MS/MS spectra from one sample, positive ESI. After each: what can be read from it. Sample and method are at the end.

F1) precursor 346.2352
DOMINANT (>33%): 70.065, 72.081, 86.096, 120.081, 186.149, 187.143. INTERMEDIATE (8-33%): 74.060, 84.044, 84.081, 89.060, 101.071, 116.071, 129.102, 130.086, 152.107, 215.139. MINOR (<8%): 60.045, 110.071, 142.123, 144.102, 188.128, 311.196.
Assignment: Tentatively Thr-Leu-Ile, CCC(C)C(NC(=O)C(CC(C)C)NC(=O)C(N)C(C)O)C(=O)O or a related isomer (C16H31N3O5, [M+H]+). Likely class: Polypeptides. tR 153 s.
Peak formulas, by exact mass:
- 60.045 = C2H6NO+
- 70.065 = C4H8N+
- 72.081 = C4H10N+
- 74.060 = C3H8NO+
- 84.044 = C4H6NO+
- 84.081 = C5H10N+
- 86.096 = C5H12N+
- 89.060 = C4H9O2+
- 101.071 = C4H9N2O+
- 110.071 = C5H8N3+
- 116.071 = C5H10NO2+
- 120.081 = C8H10N+
- 129.102 = C6H13N2O+
- 130.086 = C6H12NO2+
- 142.123 = C8H16NO+
- 144.102 = C7H14NO2+
- 152.107 = C9H14NO+
- 186.149 = C10H20NO2+
- 187.143 = C9H19N2O2+
- 188.128 = C9H18NO3+
- 215.139 = C10H19N2O3+
- 311.196 = C16H27N2O4+ (loss of H2O + NH3)
Ranked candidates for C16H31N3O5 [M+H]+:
- Thr-Ile-Ile, CCC(C)C(NC(=O)C(NC(=O)C(N)C(C)O)C(C)CC)C(=O)O (0.18)
- Thr-Leu-Ile, CCC(C)C(NC(=O)C(CC(C)C)NC(=O)C(N)C(C)O)C(=O)O (0.05)
- Thr-Ile-Leu, CCC(C)C(NC(=O)C(N)C(C)O)C(=O)NC(CC(C)C)C(=O)O (0.04)
- other (0.73)

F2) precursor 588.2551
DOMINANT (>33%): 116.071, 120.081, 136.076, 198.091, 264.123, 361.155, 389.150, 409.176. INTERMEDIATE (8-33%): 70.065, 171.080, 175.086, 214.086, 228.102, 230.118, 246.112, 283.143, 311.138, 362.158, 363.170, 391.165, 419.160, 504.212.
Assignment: Likely formula C29H37N3O10 ([M+H]+, ion C29H38N3O10+). Likely class: Carboxylic acids and derivatives. tR 153 s.
Peak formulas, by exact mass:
- 70.065 = C4H8N+
- 116.071 = C5H10NO2+
- 120.081 = C8H10N+
- 136.076 = C8H10NO+
- 171.080 = C12H11O+
- 175.086 = C10H11N2O+
- 198.091 = C13H12NO+
- 214.086 = C13H12NO2+
- 228.102 = C14H14NO2+
- 230.118 = C14H16NO2+
- 246.112 = C14H16NO3+
- 264.123 = C14H18NO4+
- 283.143 = C17H19N2O2+
- 311.138 = C18H19N2O3+
- 361.155 = C22H21N2O3+
- 363.170 = C22H23N2O3+
- 391.165 = C23H23N2O4+
- 409.176 = C23H25N2O5+
- 504.212 = C28H30N3O6+ (loss of CH8O4)
Ranked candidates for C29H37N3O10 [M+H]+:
- O=C(NC(Cc1ccc(O)cc1)C(=O)N1CCCC1C(=O)O)C(Cc1ccccc1)NCC(=O)C(O)C(O)C(O)CO (in silico) (0.11)
- other (0.89)

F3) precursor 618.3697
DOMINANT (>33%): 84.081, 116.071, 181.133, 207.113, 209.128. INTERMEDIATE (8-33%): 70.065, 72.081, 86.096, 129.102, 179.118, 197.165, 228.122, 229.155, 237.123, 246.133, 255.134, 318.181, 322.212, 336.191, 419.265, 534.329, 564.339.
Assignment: Likely formula C28H51N5O10 ([M+H]+, ion C28H52N5O10+). tR 154 s.
Peak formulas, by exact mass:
- 70.065 = C4H8N+
- 72.081 = C4H10N+
- 84.081 = C5H10N+
- 86.096 = C5H12N+
- 116.071 = C5H10NO2+
- 129.102 = C6H13N2O+
- 179.118 = C10H15N2O+
- 181.133 = C10H17N2O+
- 197.165 = C11H21N2O+
- 207.113 = C11H15N2O2+
- 209.128 = C11H17N2O2+
- 228.122 = C11H18NO4+
- 229.155 = C11H21N2O3+
- 237.123 = C12H17N2O3+
- 246.133 = C11H20NO5+
- 255.134 = C12H19N2O4+
- 318.181 = C17H24N3O3+
- 322.212 = C17H28N3O3+
- 336.191 = C17H26N3O4+
- 419.265 = C21H39O8+
- 564.339 = C28H46N5O7+ (loss of 3 H2O)

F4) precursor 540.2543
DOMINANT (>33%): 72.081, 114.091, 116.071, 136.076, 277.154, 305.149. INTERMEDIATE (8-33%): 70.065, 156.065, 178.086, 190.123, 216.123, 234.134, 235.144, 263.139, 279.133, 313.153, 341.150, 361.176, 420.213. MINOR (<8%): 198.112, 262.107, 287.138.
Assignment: Ion formula probably C23H39N3NaO10+. Another ion of the same compound would help confirm this. tR 155 s.
Peak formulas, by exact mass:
- 70.065 = C4H8N+
- 72.081 = C4H10N+
- 114.091 = C6H12NO+
- 116.071 = C5H10NO2+
- 136.076 = C8H10NO+
- 156.065 = C7H10NO3+
- 178.086 = C10H12NO2+
- 190.123 = C12H16NO+
- 198.112 = C10H16NO3+
- 216.123 = C10H18NO4+
- 234.134 = C10H20NO5+
- 235.144 = C13H19N2O2+
- 262.107 = C14H16NO4+
- 263.139 = C14H19N2O3+
- 277.154 = C15H21N2O3+
- 279.133 = C14H19N2O4+
- 287.138 = C16H19N2O3+
- 305.149 = C16H21N2O4+
- 313.153 = C16H22N2NaO3+
- 420.213 = C21H30N3O6+

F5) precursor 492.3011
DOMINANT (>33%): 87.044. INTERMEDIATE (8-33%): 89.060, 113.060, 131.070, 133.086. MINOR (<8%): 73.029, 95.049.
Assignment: Tentatively OCCOCCOCCOCCOCCOOCCOCCOCCOCCOCCO or a related isomer (C20H42O12, [M+NH4]+). Likely class: Organooxygen compounds. tR 155 s.
Peak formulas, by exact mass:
- 73.029 = C3H5O2+
- 87.044 = C4H7O2+
- 89.060 = C4H9O2+
- 95.049 = C6H7O+
- 113.060 = C6H9O2+
- 131.070 = C6H11O3+
Ranked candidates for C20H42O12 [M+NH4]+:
- OCCOCCOCCOCCOCCOOCCOCCOCCOCCOCCO (0.20)
- other (0.80)

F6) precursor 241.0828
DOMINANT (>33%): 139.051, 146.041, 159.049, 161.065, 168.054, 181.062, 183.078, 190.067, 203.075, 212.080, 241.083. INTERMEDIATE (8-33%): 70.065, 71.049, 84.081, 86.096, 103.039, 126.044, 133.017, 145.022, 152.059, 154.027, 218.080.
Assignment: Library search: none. No confident formula. Precursor loses C2H4O2 to 181.062. Small ions: 103.039 C4H7O3+, 84.081 C5H10N+, 71.049 C4H7O+, 70.065 C4H8N+. Possible markers: 70.065 (proline immonium). tR 155 s.

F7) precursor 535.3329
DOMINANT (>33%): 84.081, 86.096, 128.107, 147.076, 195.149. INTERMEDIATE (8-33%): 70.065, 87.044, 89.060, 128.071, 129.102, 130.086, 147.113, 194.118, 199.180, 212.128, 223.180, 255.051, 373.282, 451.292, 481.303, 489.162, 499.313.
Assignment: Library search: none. No confident formula. Precursor loses 2 H2O to 499.313, 3 H2O to 481.303, C6H10O5 to 373.282. Small ions: 147.113 C6H15N2O2+, 147.076 C5H11N2O3+, 130.086 C6H12NO2+, 129.102 C6H13N2O+, 128.107 C7H14NO+, 128.071 C6H10NO2+, 89.060 C4H9O2+, 87.044 C4H7O2+, 86.096 C5H12N+, 84.081 C5H10N+, 70.065 C4H8N+. Possible markers: 89.060 (polyethylene glycol unit), 86.096 (leucine or isoleucine immonium), 84.081 (lysine or pipecolate immonium). tR 156 s.

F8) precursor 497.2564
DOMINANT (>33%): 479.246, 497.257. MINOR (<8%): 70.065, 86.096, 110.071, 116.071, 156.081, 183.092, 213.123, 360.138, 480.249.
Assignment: Tentatively OCCOCCOCCOCCOCCOOCCOCCOCCOCCOCCO or a related isomer (C20H42O12, [M+Na]+). Likely class: Organooxygen compounds. Another ion of the same compound would help confirm this. tR 156 s.
Peak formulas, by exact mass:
- 479.246 = C20H40NaO11+ (loss of H2O)
- 497.257 = C20H42NaO12+ precursor

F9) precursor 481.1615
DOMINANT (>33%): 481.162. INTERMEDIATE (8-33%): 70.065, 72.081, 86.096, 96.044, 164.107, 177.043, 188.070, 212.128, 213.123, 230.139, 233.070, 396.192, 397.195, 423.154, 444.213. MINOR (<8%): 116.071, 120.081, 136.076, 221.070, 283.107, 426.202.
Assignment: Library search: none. No confident formula. Small ions: 136.076 C8H10NO+, 120.081 C8H10N+, 116.071 C5H10NO2+, 96.044 C5H6NO+, 86.096 C5H12N+, 72.081 C4H10N+, 70.065 C4H8N+. Possible markers: 136.076 (tyrosine immonium), 120.081 (phenylalanine immonium), 86.096 (leucine or isoleucine immonium). tR 157 s.

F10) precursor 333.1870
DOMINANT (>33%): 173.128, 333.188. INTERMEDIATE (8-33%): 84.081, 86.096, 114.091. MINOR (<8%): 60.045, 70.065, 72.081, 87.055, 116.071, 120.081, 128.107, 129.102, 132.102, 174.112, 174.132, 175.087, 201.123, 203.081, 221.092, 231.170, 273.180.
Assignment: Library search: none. No confident formula. Small ions: 120.081 C8H10N+, 116.071 C5H10NO2+, 114.091 C6H12NO+, 87.055 C3H7N2O+, 86.096 C5H12N+, 84.081 C5H10N+, 72.081 C4H10N+, 70.065 C4H8N+, 60.045 C2H6NO+. Possible markers: 86.096 (leucine or isoleucine immonium), 84.081 (lysine or pipecolate immonium), 70.065 (proline immonium). tR 157 s.

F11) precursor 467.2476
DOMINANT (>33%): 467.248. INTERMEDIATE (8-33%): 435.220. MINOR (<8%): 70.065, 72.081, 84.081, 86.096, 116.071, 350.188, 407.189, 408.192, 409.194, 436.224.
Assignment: Ion formula probably C22H35N4O7+. This scan alone may not settle the call. tR 158 s.

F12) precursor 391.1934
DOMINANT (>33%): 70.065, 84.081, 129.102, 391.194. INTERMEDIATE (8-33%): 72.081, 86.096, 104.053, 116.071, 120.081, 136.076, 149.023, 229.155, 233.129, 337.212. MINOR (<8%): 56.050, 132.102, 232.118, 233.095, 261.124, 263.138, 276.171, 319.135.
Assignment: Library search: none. Tentative formulas, best first: C14H27N6O7+ 0.15. Small ions: 136.076 C8H10NO+, 132.102 C6H14NO2+, 129.102 C6H13N2O+, 120.081 C8H10N+, 116.071 C5H10NO2+, 86.096 C5H12N+, 84.081 C5H10N+, 72.081 C4H10N+, 70.065 C4H8N+, 56.050 C3H6N+. Possible markers: 136.076 (tyrosine immonium), 120.081 (phenylalanine immonium), 86.096 (leucine or isoleucine immonium). tR 158 s.

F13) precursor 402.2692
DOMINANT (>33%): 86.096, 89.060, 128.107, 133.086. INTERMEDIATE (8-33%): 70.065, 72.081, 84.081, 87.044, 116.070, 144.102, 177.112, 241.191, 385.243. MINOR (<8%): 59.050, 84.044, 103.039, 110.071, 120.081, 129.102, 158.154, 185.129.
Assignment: Ion formula C17H40NO9+; adduct and structure open. Likely class: Organooxygen compounds. This scan alone may not settle the call. tR 158 s.
Peak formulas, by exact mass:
- 59.050 = C3H7O+
- 87.044 = C4H7O2+
- 89.060 = C4H9O2+
- 103.039 = C4H7O3+
- 158.154 = C9H20NO+
- 177.112 = C8H17O4+
- 385.243 = C17H37O9+ (loss of NH3)

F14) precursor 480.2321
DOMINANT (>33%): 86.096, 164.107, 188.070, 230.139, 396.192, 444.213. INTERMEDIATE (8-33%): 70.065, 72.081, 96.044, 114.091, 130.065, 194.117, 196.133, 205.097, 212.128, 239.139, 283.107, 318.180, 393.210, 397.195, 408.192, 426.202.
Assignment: Likely formula C23H33N3O8 ([M+H]+, ion C23H34N3O8+). Likely class: Carboxylic acids and derivatives. tR 159 s.
Peak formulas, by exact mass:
- 70.065 = C4H8N+
- 72.081 = C4H10N+
- 86.096 = C5H12N+
- 96.044 = C5H6NO+
- 114.091 = C6H12NO+
- 130.065 = C9H8N+
- 164.107 = C10H14NO+
- 188.070 = C11H10NO2+
- 194.117 = C11H16NO2+
- 196.133 = C11H18NO2+
- 205.097 = C11H13N2O2+
- 212.128 = C11H18NO3+
- 230.139 = C11H20NO4+
- 239.139 = C12H19N2O3+
- 318.180 = C17H24N3O3+
- 396.192 = C22H26N3O4+ (loss of CH8O4)
- 408.192 = C23H26N3O4+ (loss of H8O4)
- 426.202 = C23H28N3O5+ (loss of 3 H2O)
- 444.213 = C23H30N3O6+ (loss of 2 H2O)
Ranked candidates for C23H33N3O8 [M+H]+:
- CC(C)CC(NCC(=O)C(O)C(O)C(O)CO)C(=O)NC(Cc1c[nH]c2ccccc12)C(=O)O (in silico) (0.15)
- CCC(C)C(NCC(=O)C(O)C(O)C(O)CO)C(=O)NC(Cc1c[nH]c2ccccc12)C(=O)O (in silico) (0.04)
- other (0.81)

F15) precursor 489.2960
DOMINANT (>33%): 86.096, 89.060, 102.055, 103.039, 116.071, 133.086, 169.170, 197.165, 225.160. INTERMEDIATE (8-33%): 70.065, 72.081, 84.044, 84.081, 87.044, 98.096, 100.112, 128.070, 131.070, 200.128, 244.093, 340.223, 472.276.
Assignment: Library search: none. Tentative formulas, best first: C27H41N2O6+ 0.31. Small ions: 169.170 C10H21N2+, 131.070 C6H11O3+, 128.070 C6H10NO2+, 116.071 C5H10NO2+, 103.039 C4H7O3+, 102.055 C4H8NO2+, 100.112 C6H14N+, 98.096 C6H12N+, 89.060 C4H9O2+, 87.044 C4H7O2+, 86.096 C5H12N+, 84.081 C5H10N+, 84.044 C4H6NO+, 72.081 C4H10N+, 70.065 C4H8N+. Possible markers: 89.060 (polyethylene glycol unit), 86.096 (leucine or isoleucine immonium), 84.081 (lysine or pipecolate immonium). tR 159 s.

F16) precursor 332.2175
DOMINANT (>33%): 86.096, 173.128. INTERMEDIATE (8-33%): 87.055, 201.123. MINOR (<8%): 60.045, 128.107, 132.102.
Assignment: Tentatively Ser-Ile-Leu, CCC(C)C(NC(=O)C(N)CO)C(=O)NC(CC(C)C)C(=O)O or a related isomer (C15H29N3O5, [M+H]+). Likely class: Carboxylic acids and derivatives. tR 159 s.
Peak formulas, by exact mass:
- 60.045 = C2H6NO+
- 86.096 = C5H12N+
- 87.055 = C3H7N2O+
- 128.107 = C7H14NO+
- 132.102 = C6H14NO2+
- 173.128 = C8H17N2O2+
- 201.123 = C9H17N2O3+
Ranked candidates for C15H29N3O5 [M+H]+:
- Ser-Ile-Ile, CCC(C)C(NC(=O)C(NC(=O)C(N)CO)C(C)CC)C(=O)O (0.16)
- Ser-Ile-Leu, CCC(C)C(NC(=O)C(N)CO)C(=O)NC(CC(C)C)C(=O)O (0.10)
- Ser-Leu-Leu, CC(C)CC(NC(=O)C(CC(C)C)NC(=O)C(N)CO)C(=O)O (0.04)
- Ser-Leu-Ile, CCC(C)C(NC(=O)C(CC(C)C)NC(=O)C(N)CO)C(=O)O (0.04)
- other (0.66)

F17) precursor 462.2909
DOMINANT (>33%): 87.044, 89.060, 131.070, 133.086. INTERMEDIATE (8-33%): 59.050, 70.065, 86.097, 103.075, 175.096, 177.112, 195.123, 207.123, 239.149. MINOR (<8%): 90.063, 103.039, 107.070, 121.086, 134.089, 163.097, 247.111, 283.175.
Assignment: Tentatively OCCOCCOCCOCCOCCOCCOCCOCCOCCOCO or a related isomer (C19H40O11, [M+NH4]+). tR 160 s.
Peak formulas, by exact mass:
- 59.050 = C3H7O+
- 87.044 = C4H7O2+
- 89.060 = C4H9O2+
- 103.039 = C4H7O3+
- 103.075 = C5H11O2+
- 107.070 = C4H11O3+
- 121.086 = C5H13O3+
- 131.070 = C6H11O3+
- 163.097 = C7H15O4+
- 175.096 = C8H15O4+
- 177.112 = C8H17O4+
- 195.123 = C8H19O5+
- 207.123 = C9H19O5+
- 239.149 = C10H23O6+
- 283.175 = C12H27O7+

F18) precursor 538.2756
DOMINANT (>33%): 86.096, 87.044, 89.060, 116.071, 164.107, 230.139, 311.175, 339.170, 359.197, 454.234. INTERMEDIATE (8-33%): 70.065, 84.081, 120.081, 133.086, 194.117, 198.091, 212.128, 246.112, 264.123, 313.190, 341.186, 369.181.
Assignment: Likely formula C26H39N3O9 ([M+H]+, ion C26H40N3O9+). tR 160 s.
Peak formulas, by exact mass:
- 70.065 = C4H8N+
- 84.081 = C5H10N+
- 86.096 = C5H12N+
- 87.044 = C4H7O2+
- 89.060 = C4H9O2+
- 116.071 = C5H10NO2+
- 120.081 = C8H10N+
- 164.107 = C10H14NO+
- 194.117 = C11H16NO2+
- 198.091 = C13H12NO+
- 212.128 = C11H18NO3+
- 230.139 = C11H20NO4+
- 246.112 = C14H16NO3+
- 264.123 = C14H18NO4+
- 311.175 = C19H23N2O2+
- 313.190 = C19H25N2O2+
- 341.186 = C20H25N2O3+
- 359.197 = C20H27N2O4+
- 454.234 = C25H32N3O5+ (loss of CH8O4)
Ranked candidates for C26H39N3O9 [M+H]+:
- CC(C)CC(NCC(=O)C(O)C(O)C(O)CO)C(=O)NC(Cc1ccccc1)C(=O)N1CCCC1C(=O)O (in silico) (0.10)
- other (0.90)

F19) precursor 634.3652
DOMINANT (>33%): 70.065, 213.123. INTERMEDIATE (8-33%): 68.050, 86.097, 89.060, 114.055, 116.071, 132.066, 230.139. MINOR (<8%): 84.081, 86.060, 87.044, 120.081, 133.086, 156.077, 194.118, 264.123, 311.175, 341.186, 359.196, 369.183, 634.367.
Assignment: Ion formula probably C29H48N9O7+. tR 160 s.
Peak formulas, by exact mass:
- 68.050 = C4H6N+
- 70.065 = C4H8N+
- 84.081 = C5H10N+
- 86.060 = C4H8NO+
- 86.097 = C5H12N+
- 87.044 = C4H7O2+
- 114.055 = C5H8NO2+
- 116.071 = C5H10NO2+
- 120.081 = C8H10N+
- 132.066 = C5H10NO3+
- 156.077 = C6H10N3O2+
- 194.118 = C11H16NO2+
- 213.123 = C10H17N2O3+
- 311.175 = C19H23N2O2+
- 341.186 = C20H25N2O3+
- 359.196 = C20H27N2O4+
- 634.367 = C29H48N9O7+ precursor
Ranked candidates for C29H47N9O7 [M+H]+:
- CC(O)C(NC(=O)Cc1ccc(N)cc1)C(=O)NC(CCCCN)C(=O)N1CCCC1C(=O)NC(CCCN=C(N)N)C(=O)O (0.38)
- CC(NC(=O)C1CCCN1C(=O)C(N)CCCN=C(N)N)C(=O)N1CCCC1C(=O)N1CCCC1C(=O)N1CCCC1C(=O)O (0.03)
- other (0.59)

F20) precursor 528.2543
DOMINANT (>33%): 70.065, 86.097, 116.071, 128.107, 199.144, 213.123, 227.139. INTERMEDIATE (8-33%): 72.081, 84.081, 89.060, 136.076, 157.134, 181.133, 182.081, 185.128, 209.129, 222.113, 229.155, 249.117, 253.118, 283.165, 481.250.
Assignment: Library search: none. Tentative formulas, best first: C24H38N3O10+ 0.44. Small ions: 157.134 C8H17N2O+, 136.076 C8H10NO+, 128.107 C7H14NO+, 116.071 C5H10NO2+, 89.060 C4H9O2+, 86.097 C5H12N+, 84.081 C5H10N+, 72.081 C4H10N+, 70.065 C4H8N+. Possible markers: 136.076 (tyrosine immonium), 86.097 (leucine or isoleucine immonium), 84.081 (lysine or pipecolate immonium). tR 161 s.

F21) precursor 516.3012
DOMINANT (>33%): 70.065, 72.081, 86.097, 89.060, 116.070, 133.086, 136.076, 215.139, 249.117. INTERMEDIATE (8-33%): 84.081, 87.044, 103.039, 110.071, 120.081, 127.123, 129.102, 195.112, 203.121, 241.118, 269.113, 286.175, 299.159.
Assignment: Ion formula C22H46NO12+; adduct and structure open. This scan alone may not settle the call. tR 161 s.
Peak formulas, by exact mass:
- 87.044 = C4H7O2+
- 89.060 = C4H9O2+
- 103.039 = C4H7O3+

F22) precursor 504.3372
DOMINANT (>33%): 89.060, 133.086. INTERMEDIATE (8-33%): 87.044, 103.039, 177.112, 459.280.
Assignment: Tentatively CCOCCOCCOCCOCCOCCOCCOCCOCCOCCOCCO (C22H46O11, [M+NH4]+). Likely class: Organooxygen compounds. tR 161 s.
Peak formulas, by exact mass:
- 87.044 = C4H7O2+
- 89.060 = C4H9O2+
- 103.039 = C4H7O3+
- 177.112 = C8H17O4+
- 459.280 = C20H43O11+ (loss of C2H7N)
Ranked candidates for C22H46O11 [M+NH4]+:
- CCOCCOCCOCCOCCOCCOCCOCCOCCOCCOCCO (0.63)
- OCCOCCOCCOCCOCCCCOCCOCCOCCOCCOCCO (0.03)
- other (0.34)

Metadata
Sample origin: Homo sapiens
Acquired on: Q Exactive
Study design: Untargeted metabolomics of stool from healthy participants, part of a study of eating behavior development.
Extract: ethanol-water (9:1)
Clinical group: healthy
Method: C18 RP-UHPLC, Q Exactive, positive mode
Material: stool
Study: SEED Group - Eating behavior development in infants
